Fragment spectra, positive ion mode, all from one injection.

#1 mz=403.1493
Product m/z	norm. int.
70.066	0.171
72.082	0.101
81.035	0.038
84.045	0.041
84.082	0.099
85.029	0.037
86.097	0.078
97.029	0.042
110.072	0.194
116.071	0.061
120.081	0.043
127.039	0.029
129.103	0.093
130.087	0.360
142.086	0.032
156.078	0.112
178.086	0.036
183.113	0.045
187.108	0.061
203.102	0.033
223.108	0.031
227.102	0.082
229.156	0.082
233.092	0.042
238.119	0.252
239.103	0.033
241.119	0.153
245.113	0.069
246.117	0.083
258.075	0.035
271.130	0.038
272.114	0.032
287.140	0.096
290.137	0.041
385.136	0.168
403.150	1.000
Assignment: By mass alone: 156.078 C6H10N3O2+, 130.087 C6H12NO2+, 129.103 C6H13N2O+, 120.081 C8H10N+, 116.071 C5H10NO2+, 110.072 C5H8N3+, 97.029 C5H5O2+, 86.097 C5H12N+, 85.029 C4H5O2+, 84.082 C5H10N+, 84.045 C4H6NO+, 72.082 C4H10N+, 70.066 C4H8N+. Often a marker: 110.072 (histidine immonium), 86.097 (leucine or isoleucine immonium), 84.082 (lysine or pipecolate immonium); isomers are possible. Eluted at 335 s.

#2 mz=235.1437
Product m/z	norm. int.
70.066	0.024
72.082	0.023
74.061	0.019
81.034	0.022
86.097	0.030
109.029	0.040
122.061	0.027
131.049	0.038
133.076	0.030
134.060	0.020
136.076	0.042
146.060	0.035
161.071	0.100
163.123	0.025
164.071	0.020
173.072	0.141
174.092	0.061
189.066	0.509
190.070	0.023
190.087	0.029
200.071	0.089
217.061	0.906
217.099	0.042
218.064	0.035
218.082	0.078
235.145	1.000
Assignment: Tentative composition C13H19N2O2+. A better scan would help confirm this. Eluted at 335 s.

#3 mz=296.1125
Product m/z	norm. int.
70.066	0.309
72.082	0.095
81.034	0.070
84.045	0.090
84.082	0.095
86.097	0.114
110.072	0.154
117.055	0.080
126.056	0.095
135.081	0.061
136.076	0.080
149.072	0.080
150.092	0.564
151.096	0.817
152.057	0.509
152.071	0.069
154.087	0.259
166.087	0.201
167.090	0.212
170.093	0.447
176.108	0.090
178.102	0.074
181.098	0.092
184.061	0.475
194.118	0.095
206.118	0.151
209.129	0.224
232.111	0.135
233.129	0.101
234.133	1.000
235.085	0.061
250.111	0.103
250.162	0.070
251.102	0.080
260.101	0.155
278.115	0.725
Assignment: Tentative composition C14H18NO6+. A better scan would help confirm this. Eluted at 335 s.

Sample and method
Source given for the study: cereal vinegar sediment (food)
Mass spectrometer: Q Exactive HF-X
Study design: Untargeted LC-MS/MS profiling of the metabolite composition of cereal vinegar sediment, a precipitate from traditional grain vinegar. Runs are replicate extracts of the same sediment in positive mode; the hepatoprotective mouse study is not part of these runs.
Material: cereal vinegar sediment
Method: positive mode, HSS T3, Q Exactive HF-X
Extract: 80% methanol
Study: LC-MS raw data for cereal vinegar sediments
